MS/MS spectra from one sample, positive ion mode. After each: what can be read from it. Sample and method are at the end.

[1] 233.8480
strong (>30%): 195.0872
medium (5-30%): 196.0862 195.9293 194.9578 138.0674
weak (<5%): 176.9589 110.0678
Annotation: Likely inorganic or metal-containing ion. This scan alone may not settle the call. Estimated probability 0.77. Elutes at 4.4 min.

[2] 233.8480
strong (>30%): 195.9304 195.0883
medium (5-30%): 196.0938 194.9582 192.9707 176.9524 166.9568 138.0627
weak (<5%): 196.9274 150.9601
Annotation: Likely inorganic or metal-containing ion. This scan alone may not settle the call. Estimated probability 0.78. Elutes at 4.4 min.

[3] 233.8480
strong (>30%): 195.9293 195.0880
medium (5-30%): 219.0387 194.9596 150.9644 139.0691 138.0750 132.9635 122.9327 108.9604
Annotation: Likely inorganic or metal-containing ion. This scan alone may not settle the call. Estimated probability 0.78. Elutes at 4.4 min.

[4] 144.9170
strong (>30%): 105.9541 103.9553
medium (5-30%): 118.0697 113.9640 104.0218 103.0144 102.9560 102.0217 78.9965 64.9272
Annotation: Likely inorganic or metal-containing ion. Estimated probability 0.80. Elutes at 4.5 min.

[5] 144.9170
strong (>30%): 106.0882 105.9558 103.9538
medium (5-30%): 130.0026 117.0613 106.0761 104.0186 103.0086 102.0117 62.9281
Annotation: Likely inorganic or metal-containing ion. This scan alone may not settle the call. Estimated probability 0.78. Elutes at 4.5 min.

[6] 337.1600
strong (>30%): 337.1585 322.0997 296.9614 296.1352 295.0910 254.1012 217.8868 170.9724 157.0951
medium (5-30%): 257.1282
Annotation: Losses from the precursor: C6H12O6 to 157.0951. Elutes at 4.5 min.

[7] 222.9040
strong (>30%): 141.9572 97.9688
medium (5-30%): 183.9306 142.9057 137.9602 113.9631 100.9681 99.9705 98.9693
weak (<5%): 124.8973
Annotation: Likely inorganic or metal-containing ion. Estimated probability 0.80. Elutes at 4.5 min.

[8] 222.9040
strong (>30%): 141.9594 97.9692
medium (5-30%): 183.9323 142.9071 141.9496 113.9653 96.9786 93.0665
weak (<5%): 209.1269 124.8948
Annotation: Likely inorganic or metal-containing ion. Estimated probability 0.80. Elutes at 4.5 min.

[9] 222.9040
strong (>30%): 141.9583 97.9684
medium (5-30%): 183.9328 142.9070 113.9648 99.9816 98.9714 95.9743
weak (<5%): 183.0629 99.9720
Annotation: Likely inorganic or metal-containing ion. Estimated probability 0.80. Elutes at 4.5 min.

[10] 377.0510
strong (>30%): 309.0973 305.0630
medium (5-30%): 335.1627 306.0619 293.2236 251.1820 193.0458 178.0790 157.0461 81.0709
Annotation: Not annotated. Elutes at 4.5 min.

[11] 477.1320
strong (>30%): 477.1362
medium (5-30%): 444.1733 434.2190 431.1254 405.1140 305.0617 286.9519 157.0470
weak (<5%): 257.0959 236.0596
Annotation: Ranked ion formulas (unconfirmed): C20H26N2NaO8S+ (56% of fragment height). Losses from the precursor: CH2O2 to 431.1254. Elutes at 4.5 min.

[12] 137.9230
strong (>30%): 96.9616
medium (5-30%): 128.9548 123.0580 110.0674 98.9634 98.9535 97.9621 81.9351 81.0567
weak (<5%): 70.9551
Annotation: Likely inorganic or metal-containing ion. Estimated probability 0.80. Elutes at 4.6 min.

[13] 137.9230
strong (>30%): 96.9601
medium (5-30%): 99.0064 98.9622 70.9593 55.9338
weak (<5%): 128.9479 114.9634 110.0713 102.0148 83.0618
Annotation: Likely inorganic or metal-containing ion. Estimated probability 0.80. Elutes at 4.6 min.

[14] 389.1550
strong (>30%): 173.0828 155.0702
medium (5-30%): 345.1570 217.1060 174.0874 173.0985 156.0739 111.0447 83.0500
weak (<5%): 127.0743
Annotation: Fragments with one fitting formula: 111.0447 C6H7O2+, 83.0500 C5H7O+. Elutes at 4.6 min.

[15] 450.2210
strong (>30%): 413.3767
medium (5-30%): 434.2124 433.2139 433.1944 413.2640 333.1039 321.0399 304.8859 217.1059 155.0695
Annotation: Losses from the precursor: NH3 to 433.1944. Elutes at 4.6 min.

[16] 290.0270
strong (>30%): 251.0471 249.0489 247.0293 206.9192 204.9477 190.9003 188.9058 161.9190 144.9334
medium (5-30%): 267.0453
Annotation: Likely inorganic or metal-containing ion. Estimated probability 0.65. Elutes at 4.7 min.

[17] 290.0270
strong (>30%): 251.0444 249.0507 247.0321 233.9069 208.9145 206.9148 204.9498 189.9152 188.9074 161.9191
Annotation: Likely inorganic or metal-containing ion. Estimated probability 0.65. Elutes at 4.7 min.

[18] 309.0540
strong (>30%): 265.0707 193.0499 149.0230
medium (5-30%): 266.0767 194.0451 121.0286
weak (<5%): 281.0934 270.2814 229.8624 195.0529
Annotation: Ranked ion formulas (unconfirmed): C14H14O6P+ (65% of fragment height). Elutes at 4.7 min.

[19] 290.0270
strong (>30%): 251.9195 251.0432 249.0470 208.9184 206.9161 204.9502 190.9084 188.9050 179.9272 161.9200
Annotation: Likely inorganic or metal-containing ion. Estimated probability 0.65. Elutes at 4.7 min.

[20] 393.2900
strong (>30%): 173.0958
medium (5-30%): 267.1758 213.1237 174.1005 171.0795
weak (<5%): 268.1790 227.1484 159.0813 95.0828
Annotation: Ranked ion formulas (unconfirmed): C26H37N2O+ (42% of fragment height). Elutes at 4.7 min.

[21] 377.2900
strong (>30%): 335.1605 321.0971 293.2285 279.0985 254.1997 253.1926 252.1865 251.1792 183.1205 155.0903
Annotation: Not annotated. Elutes at 4.7 min.

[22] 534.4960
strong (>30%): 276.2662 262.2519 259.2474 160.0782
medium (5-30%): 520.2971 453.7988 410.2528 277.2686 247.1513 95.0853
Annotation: Fragments with one fitting formula: 95.0853 C7H11+. Elutes at 4.8 min.

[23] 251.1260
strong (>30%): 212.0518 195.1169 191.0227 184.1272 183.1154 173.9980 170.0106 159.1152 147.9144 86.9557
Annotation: Ion formula probably C12H20NaO4+. Elutes at 4.8 min.

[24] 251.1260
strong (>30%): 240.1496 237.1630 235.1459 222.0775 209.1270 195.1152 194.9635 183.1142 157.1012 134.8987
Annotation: Ion formula probably C12H20NaO4+. Elutes at 4.8 min.

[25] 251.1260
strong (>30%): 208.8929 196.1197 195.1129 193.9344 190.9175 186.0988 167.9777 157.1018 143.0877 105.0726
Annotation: No confident match or formula. Elutes at 4.8 min.

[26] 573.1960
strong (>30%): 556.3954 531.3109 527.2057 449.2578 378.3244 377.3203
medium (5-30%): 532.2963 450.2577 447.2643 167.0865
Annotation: Fragments with one fitting formula: 167.0865 C13H11+. Elutes at 4.9 min.

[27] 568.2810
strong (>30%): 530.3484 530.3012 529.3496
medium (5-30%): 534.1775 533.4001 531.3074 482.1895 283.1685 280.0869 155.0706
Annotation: Fragments with one fitting formula: 155.0706 C8H11O3+. Elutes at 4.9 min.

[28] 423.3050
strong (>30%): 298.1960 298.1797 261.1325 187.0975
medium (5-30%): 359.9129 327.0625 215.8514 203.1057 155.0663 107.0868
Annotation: Unknown. Elutes at 4.9 min.

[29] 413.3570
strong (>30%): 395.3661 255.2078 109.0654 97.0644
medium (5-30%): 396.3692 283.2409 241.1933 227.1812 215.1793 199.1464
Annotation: Fragments with one fitting formula: 109.0654 C7H9O+. Elutes at 4.9 min.

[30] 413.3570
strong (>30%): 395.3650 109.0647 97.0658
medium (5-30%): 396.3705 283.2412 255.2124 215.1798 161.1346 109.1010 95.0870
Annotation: Fragments with one fitting formula: 109.1010 C8H13+. Elutes at 4.9 min.

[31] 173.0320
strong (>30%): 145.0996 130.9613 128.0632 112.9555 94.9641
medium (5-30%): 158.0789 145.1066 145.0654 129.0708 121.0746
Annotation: No confident match or formula. Elutes at 5.0 min.

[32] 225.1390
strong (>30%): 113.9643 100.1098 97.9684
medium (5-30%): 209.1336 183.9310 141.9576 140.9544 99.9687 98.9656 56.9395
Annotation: Likely inorganic or metal-containing ion. This scan alone may not settle the call. Estimated probability 0.78. Elutes at 5.0 min.

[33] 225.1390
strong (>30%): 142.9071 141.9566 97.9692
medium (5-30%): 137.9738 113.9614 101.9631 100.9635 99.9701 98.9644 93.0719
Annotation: Likely inorganic or metal-containing ion. Estimated probability 0.80. Elutes at 5.0 min.

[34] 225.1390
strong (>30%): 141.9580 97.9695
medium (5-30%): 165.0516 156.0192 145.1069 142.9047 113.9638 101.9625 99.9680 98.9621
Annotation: Likely inorganic or metal-containing ion. This scan alone may not settle the call. Estimated probability 0.78. Elutes at 5.0 min.

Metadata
MS platform: Xevo TQ MS
Study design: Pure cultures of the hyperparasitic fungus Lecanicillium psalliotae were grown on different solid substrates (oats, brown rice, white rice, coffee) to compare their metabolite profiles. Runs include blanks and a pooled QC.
Sample metadata: run type: blank
Data set: L psaliote H35 pure compared on three substrates
Keywords: Hyperparasite fungi
